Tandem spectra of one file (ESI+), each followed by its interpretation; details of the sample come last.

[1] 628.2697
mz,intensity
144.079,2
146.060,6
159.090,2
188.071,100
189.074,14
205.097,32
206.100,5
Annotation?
Formula candidates: C32H42N3O8S+ (score 0.09, explains 95%). Observed at 48 s.

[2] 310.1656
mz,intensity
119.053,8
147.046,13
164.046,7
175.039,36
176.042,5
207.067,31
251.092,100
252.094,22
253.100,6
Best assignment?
Best ion formula, uncertain: C16H24NO5+. This spectrum alone may not be enough to confirm it. Observed at 166 s.

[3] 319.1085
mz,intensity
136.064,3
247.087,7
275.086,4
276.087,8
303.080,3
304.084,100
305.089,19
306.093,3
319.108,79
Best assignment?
Formula candidates: C19H15N2O3+ (score 0.35, explains 45%). Observed at 199 s.

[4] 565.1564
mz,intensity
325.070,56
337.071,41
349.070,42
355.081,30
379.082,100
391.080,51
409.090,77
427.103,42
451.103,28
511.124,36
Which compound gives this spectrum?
The ion is C26H29O14+. Observed at 209 s.

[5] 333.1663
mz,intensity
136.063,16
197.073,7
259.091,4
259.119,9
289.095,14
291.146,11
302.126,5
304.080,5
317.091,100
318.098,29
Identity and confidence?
Best ion formula, uncertain: C15H21N6O3+. This scan alone may not settle the call. Some main peaks are unassigned, so the spectrum may be mixed. Observed at 219 s.

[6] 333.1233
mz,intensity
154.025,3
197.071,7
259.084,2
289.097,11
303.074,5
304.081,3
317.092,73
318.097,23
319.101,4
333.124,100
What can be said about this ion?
Ion C20H17N2O3+, likely [M+H]+ of C20H16N2O3; structure open. Observed at 221 s.
Peak assignments: m/z 333.124 precursor; m/z 317.092 C19H13N2O3+ (loss of CH4); m/z 289.097 C18H13N2O2+ (loss of C2H4O); m/z 197.071 C12H9N2O+ (loss of C8H8O2)

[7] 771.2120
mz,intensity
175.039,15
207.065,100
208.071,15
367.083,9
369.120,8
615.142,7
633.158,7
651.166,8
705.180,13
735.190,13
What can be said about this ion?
The ion is C37H39O18+. This scan alone may not settle the call. Observed at 234 s.
Peak assignments: m/z 735.190 C37H35O16+ (loss of 2 H2O); m/z 705.180 C36H33O15+ (loss of CH6O3); m/z 367.083 C20H15O7+; m/z 207.065 C11H11O4+; m/z 175.039 C10H7O3+

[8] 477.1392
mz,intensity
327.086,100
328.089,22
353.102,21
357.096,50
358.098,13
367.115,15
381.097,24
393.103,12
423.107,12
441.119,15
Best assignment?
Likely COc1cc(-c2cc(=O)c3c(O)c(C4OC(CO)C(O)C(O)C4O)c(OC)cc3o2)ccc1O or a close isomer (C23H24O11, [M+H]+). Observed at 237 s.
Peak assignments: m/z 441.119 C23H21O9+ (loss of 2 H2O); m/z 423.107 C23H19O8+ (loss of 3 H2O); m/z 381.097 C21H17O7+ (loss of C2H8O4); m/z 357.096 C19H17O7+ (loss of C4H8O4); m/z 353.102 C20H17O6+ (loss of C3H8O5); m/z 327.086 C18H15O6+ (loss of C5H10O5)

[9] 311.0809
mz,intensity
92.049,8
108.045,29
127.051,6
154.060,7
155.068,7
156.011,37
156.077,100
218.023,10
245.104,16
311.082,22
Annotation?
Likely Sulfadimethoxine, COc1cc(NS(=O)(=O)c2ccc(N)cc2)nc(OC)n1 (C12H14N4O4S, [M+H]+). Observed at 259 s.
Peak assignments: m/z 311.082 precursor; m/z 245.104 C12H13N4O2+ (loss of H2O2S); m/z 218.023 C6H8N3O4S+ (loss of C6H7N); m/z 156.077 C6H10N3O2+ (loss of C6H5NO2S); m/z 156.011 C6H6NO2S+ (loss of C6H9N3O2); m/z 127.051 C5H7N2O2+ (loss of C7H8N2O2S); m/z 108.045 C6H6NO+; m/z 92.049 C6H6N+
Chance of each structure for C12H14N4O4S [M+H]+: Sulfadimethoxine, COc1cc(NS(=O)(=O)c2ccc(N)cc2)nc(OC)n1 (0.78); sulphamoprine, COc1cc(OC)nc(NS(=O)(=O)c2ccc(N)cc2)n1 (0.09); Sulfadoxine, COc1ncnc(NS(=O)(=O)c2ccc(N)cc2)c1OC (0.05); none of these (0.08)

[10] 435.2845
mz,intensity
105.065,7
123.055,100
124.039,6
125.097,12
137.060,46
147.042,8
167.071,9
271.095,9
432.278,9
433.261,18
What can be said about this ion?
By mass alone: 167.071 C9H11O3+, 125.097 C8H13O+, 124.039 C6H6NO2+, 123.055 C6H7N2O+. Observed at 278 s.

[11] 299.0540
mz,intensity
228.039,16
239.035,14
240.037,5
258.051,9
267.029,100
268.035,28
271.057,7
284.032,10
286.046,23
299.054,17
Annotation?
Precursor loses CH4O to 267.029. Formula candidates: C11H12ClN4O4+ (score 0.24, explains 75%). Observed at 306 s.

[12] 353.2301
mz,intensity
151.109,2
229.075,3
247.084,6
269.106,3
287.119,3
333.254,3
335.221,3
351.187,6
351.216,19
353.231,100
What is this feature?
Best ion formula, uncertain: C18H34NaO5+. Observed at 310 s.

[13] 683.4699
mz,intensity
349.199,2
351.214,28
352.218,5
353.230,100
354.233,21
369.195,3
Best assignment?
Best ion formula, uncertain: C36H68NaO10+. Observed at 314 s.
Peak assignments: m/z 353.230 C18H34NaO5+; m/z 351.214 C18H32NaO5+

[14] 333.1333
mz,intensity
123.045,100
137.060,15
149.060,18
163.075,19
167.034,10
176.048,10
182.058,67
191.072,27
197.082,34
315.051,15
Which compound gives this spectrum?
[M+H]+ of C18H20O6; a weak lead is COc1cc(C2COc3cc(O)ccc3C2)c(O)c(OC)c1OC or something close to it. Observed at 315 s.
Peak assignments: m/z 197.082 C10H13O4+ (loss of C8H8O2); m/z 182.058 C9H10O4+•; m/z 167.034 C8H7O4+ (loss of C10H14O2); m/z 163.075 C10H11O2+ (loss of C8H10O4); m/z 149.060 C9H9O2+ (loss of C9H12O4); m/z 137.060 C8H9O2+ (loss of C10H12O4); m/z 123.045 C7H7O2+
Chance of each structure for C18H20O6 [M+H]+: COc1cc(C2COc3cc(O)ccc3C2)c(O)c(OC)c1OC (0.10); 5'-Hydroxy-3'-methoxysativan, COc1c(O)cc(C2COc3cc(O)ccc3C2)c(OC)c1OC (0.08); Lonchocarpan, COc1cc(O)c(OC)c(OC)c1C1COc2cc(O)ccc2C1 (0.08); COc1cc(O)c(C2COc3cc(O)ccc3C2)c(OC)c1OC (in silico) (0.03); none of these (0.71)

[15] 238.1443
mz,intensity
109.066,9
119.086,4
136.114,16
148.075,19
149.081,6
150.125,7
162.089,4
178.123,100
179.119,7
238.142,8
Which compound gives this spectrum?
Ion C13H20NO3+, likely [M+H]+ of C13H19NO3; structure open. This scan alone may not settle the call. Observed at 328 s.
Peak assignments: m/z 238.142 precursor; m/z 178.123 C11H16NO+ (loss of C2H4O2); m/z 148.075 C9H10NO+ (loss of C4H10O2); m/z 119.086 C9H11+ (loss of C4H9NO3)

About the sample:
Source given for the study: food metagenome
Instrument: maXis
Material: food
Extract: ethanol-water
Method: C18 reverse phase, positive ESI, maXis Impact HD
Data set: GFOP - Food - Plate1-26;28
MassIVE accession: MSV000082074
